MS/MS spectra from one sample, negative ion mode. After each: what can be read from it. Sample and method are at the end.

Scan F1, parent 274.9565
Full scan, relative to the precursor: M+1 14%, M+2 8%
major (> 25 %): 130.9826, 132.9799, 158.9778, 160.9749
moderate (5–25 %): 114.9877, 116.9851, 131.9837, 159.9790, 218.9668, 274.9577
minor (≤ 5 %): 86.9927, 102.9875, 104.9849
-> Likely inorganic or metal-containing ion. Retention 592 s. Collision energy 30.

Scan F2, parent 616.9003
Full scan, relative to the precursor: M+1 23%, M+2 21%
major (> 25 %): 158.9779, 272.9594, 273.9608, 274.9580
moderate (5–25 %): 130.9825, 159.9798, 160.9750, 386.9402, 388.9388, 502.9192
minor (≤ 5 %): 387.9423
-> Likely inorganic or metal-containing ion. Retention 595 s. Collision energy 30.

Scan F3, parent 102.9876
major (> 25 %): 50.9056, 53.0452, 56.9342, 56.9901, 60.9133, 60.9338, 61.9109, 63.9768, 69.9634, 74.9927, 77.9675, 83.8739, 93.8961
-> Likely inorganic or metal-containing ion. Retention 596 s. Collision energy 30.

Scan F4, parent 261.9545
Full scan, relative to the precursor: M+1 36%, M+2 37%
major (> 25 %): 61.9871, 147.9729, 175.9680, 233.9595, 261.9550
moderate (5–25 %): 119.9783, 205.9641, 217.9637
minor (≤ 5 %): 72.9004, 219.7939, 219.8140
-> Likely inorganic or metal-containing ion. Retention 598 s. Collision energy 30.

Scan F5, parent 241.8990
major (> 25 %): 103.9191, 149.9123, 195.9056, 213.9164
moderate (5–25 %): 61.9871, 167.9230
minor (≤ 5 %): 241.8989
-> Likely inorganic or metal-containing ion. Retention 606 s. Collision energy 30.

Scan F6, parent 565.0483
major (> 25 %): 174.9554 [CH5O6P2-], 304.9143 [C4H2O14P-]
moderate (5–25 %): 146.9603, 323.0286, 434.8724
minor (≤ 5 %): 78.9578
-> Tentatively Uridine diphosphate glucose, O=c1nc(O)ccn1C1OC(COP(=O)(O)OP(=O)(O)OC2OC(CO)C(O)C(O)C2O)C(O)C1O or a related isomer (C15H24N2O17P2, [M-H]-). The spectrum may be mixed. Retention 612 s. Collision energy 30.
Possible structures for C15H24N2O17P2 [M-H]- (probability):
48% Uridine diphosphate glucose, O=c1nc(O)ccn1C1OC(COP(=O)(O)OP(=O)(O)OC2OC(CO)C(O)C(O)C2O)C(O)C1O
6% O=c1ccn(C2OC(COP(=O)(O)OP(=O)(O)OC3OC(C(O)CO)C(O)C3O)C(O)C2O)c(=O)[nH]1
46% other

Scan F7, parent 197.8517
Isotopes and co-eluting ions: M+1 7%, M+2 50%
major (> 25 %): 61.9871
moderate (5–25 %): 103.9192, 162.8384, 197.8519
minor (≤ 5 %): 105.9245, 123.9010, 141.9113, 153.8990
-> Likely inorganic or metal-containing ion. Retention 687 s. Collision energy 30.

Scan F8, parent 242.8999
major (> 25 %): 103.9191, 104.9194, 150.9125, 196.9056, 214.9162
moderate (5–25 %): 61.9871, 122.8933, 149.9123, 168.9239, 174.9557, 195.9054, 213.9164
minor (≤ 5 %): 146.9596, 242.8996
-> Likely inorganic or metal-containing ion. Retention 717 s. Collision energy 30.

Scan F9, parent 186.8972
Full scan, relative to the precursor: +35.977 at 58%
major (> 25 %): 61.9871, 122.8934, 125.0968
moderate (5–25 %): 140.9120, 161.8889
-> Likely inorganic or metal-containing ion. Retention 749 s. Collision energy 30.

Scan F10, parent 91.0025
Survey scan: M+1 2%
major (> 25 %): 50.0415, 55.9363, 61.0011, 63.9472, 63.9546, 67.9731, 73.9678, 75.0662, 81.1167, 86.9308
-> Likely inorganic or metal-containing ion. Retention 771 s. Collision energy 30.

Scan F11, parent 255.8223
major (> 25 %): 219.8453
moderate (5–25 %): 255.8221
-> Likely inorganic or metal-containing ion. A better scan would help confirm this. Retention 805 s. Collision energy 30.

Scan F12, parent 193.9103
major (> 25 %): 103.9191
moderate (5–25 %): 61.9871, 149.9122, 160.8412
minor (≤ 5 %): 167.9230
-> Likely inorganic or metal-containing ion. Retention 809 s. Collision energy 30.

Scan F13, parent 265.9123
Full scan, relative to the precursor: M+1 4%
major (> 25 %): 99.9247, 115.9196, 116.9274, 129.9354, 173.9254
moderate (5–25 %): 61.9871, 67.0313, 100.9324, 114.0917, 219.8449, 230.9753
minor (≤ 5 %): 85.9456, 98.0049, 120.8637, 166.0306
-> Likely inorganic or metal-containing ion. Retention 814 s. Collision energy 30.

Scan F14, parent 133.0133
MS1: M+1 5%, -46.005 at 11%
major (> 25 %): 71.0126 [C3H3O2-], 115.0026 [C4H3O4-]
moderate (5–25 %): 89.1249, 133.0133 [C4H5O5- (precursor)]
-> Composition C4H5O5-; not identified further. A better scan would help confirm this. Retention 826 s. Collision energy 30.

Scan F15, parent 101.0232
major (> 25 %): 59.0126 [C2H3O2-], 64.0423, 73.0284 [C3H5O2-]
-> Best ion formula, uncertain: C4H5O3-. The spectrum may be mixed. Retention 853 s. Collision energy 30.

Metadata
Species: Arabidopsis thaliana
MS platform: Thermo Q Exactive HF hybrid Orbitrap
This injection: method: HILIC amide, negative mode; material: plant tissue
Title: Arabidopsis Nit1 knockout metabolomics
